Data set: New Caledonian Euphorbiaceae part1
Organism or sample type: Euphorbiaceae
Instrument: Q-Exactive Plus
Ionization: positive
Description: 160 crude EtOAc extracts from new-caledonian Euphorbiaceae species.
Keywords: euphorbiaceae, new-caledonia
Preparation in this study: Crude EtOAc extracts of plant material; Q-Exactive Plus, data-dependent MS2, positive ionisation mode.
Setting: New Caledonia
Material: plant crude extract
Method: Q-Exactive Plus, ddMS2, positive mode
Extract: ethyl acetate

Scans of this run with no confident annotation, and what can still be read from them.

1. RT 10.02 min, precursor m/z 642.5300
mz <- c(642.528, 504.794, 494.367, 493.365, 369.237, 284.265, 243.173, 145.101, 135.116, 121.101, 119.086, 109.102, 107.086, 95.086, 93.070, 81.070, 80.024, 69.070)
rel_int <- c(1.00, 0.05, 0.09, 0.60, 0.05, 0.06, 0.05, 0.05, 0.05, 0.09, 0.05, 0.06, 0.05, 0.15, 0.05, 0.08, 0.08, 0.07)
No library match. No formula scored well. Low-mass fragments fit 119.086 C9H11+, 109.102 C8H13+, 107.086 C8H11+, 95.086 C7H11+, 93.070 C7H9+, 81.070 C6H9+, 69.070 C5H9+.

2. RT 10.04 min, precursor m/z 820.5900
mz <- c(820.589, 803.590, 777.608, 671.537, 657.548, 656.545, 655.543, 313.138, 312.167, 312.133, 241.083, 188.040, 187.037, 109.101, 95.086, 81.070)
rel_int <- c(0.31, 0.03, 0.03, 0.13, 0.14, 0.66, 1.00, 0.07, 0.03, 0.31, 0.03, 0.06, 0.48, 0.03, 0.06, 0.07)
Tentative composition C53H80NaO5+. What was isolated is the M+1 isotope of that ion. Confidence 0.59.

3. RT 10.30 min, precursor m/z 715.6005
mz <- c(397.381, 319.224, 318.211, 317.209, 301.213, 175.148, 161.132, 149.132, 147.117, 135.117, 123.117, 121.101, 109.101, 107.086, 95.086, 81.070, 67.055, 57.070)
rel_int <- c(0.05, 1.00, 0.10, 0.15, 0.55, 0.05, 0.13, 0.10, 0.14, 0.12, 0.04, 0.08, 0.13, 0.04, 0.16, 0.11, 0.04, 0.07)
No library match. No formula scored well. Low-mass fragments fit 161.132 C12H17+, 147.117 C11H15+, 109.101 C8H13+, 95.086 C7H11+, 81.070 C6H9+, 57.070 C4H9+.

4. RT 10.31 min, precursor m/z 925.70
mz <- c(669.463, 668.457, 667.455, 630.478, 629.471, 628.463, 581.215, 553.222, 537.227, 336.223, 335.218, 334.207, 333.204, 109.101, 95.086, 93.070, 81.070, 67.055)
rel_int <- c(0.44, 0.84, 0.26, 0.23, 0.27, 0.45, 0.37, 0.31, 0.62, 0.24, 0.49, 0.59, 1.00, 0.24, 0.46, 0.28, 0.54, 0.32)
Tentative composition C55H96NaO9+. What was isolated is the M+2 isotope of that ion.

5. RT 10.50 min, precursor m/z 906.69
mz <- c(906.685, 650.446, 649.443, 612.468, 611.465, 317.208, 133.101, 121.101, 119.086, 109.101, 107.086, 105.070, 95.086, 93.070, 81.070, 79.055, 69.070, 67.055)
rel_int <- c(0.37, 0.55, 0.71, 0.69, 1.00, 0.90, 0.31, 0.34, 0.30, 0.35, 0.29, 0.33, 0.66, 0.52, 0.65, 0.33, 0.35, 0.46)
Tentative composition C55H94NaO8+.

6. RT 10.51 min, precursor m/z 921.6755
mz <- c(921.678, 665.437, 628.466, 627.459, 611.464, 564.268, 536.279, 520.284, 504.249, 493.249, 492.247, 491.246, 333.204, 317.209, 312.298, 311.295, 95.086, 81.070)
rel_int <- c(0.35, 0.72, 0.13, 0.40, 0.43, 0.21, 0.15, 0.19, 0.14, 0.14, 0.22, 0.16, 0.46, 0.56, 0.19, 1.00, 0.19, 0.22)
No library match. No formula scored well. Low-mass fragments fit 95.086 C7H11+, 81.070 C6H9+.

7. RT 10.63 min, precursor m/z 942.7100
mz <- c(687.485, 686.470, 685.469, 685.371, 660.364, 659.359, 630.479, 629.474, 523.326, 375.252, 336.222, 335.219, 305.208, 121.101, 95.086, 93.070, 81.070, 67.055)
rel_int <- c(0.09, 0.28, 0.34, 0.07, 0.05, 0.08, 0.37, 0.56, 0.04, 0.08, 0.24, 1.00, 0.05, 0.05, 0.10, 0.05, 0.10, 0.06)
Tentative composition C55H98NaO10+.

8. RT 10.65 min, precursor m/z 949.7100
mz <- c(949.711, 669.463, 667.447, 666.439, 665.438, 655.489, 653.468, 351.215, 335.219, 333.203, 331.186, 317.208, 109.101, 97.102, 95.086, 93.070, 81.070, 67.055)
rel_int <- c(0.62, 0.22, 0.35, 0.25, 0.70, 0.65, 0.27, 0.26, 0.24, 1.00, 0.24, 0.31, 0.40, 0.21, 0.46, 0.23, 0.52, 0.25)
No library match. No formula scored well. Low-mass fragments fit 109.101 C8H13+, 97.102 C7H13+, 95.086 C7H11+, 93.070 C7H9+, 81.070 C6H9+, 67.055 C5H7+.

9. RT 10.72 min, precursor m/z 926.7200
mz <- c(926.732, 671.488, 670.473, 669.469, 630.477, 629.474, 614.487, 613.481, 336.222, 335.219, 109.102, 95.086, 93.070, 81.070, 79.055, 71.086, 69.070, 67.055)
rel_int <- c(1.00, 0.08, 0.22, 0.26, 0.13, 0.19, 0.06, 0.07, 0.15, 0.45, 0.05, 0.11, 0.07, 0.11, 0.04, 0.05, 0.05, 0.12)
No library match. No formula scored well. Low-mass fragments fit 109.102 C8H13+, 95.086 C7H11+, 93.070 C7H9+, 81.070 C6H9+, 71.086 C5H11+, 69.070 C5H9+, 67.055 C5H7+.

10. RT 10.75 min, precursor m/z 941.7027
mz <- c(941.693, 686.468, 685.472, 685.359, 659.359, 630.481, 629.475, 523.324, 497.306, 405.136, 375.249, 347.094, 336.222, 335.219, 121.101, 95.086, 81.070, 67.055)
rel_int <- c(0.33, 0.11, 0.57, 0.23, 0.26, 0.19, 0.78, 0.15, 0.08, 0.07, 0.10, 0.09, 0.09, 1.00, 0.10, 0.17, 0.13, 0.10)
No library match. No formula scored well. Low-mass fragments fit 95.086 C7H11+, 81.070 C6H9+, 67.055 C5H7+.

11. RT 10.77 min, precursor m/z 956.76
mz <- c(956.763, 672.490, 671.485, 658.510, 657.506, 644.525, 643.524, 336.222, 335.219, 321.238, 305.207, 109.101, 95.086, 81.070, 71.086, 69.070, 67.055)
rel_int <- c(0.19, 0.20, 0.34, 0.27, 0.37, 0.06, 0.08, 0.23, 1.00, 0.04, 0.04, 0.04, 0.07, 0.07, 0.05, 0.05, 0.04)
Tentative composition C57H104NaO9+.

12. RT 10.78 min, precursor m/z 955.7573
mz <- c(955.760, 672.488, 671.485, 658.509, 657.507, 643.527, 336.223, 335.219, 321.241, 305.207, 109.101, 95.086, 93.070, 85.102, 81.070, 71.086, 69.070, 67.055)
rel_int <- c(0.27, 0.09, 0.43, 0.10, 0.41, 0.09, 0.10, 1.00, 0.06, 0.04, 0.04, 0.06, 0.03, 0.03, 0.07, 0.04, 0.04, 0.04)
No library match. No formula scored well. Low-mass fragments fit 95.086 C7H11+, 81.070 C6H9+.

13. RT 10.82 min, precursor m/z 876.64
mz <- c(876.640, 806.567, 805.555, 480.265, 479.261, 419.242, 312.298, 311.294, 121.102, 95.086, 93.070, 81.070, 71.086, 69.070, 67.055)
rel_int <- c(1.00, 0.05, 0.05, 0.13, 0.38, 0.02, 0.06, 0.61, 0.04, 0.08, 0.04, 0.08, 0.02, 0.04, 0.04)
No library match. No formula scored well. Low-mass fragments fit 95.086 C7H11+, 93.070 C7H9+, 81.070 C6H9+, 69.070 C5H9+, 67.055 C5H7+.

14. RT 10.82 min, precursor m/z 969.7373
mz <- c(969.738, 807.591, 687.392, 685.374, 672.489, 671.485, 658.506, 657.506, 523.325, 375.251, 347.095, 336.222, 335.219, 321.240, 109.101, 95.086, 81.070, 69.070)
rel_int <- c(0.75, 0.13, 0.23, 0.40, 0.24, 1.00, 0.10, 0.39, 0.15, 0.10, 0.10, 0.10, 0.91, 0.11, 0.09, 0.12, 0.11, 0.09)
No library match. No formula scored well. Low-mass fragments fit 109.101 C8H13+, 95.086 C7H11+, 81.070 C6H9+, 69.070 C5H9+.

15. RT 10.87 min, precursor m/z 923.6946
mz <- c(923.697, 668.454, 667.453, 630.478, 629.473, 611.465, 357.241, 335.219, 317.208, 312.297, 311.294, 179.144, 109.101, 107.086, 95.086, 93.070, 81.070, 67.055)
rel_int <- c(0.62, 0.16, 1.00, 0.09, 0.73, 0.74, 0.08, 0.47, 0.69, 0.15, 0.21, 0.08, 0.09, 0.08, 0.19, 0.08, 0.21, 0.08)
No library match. No formula scored well. Low-mass fragments fit 109.101 C8H13+, 107.086 C8H11+, 95.086 C7H11+, 93.070 C7H9+, 81.070 C6H9+.

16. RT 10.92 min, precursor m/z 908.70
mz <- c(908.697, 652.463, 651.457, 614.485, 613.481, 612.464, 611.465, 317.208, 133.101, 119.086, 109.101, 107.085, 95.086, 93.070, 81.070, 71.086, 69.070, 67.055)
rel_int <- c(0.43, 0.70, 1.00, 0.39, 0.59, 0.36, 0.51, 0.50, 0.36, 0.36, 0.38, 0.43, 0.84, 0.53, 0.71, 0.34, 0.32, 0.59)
Tentative composition C55H96NaO8+. What was isolated is the M+1 isotope of that ion. Confidence 0.83.
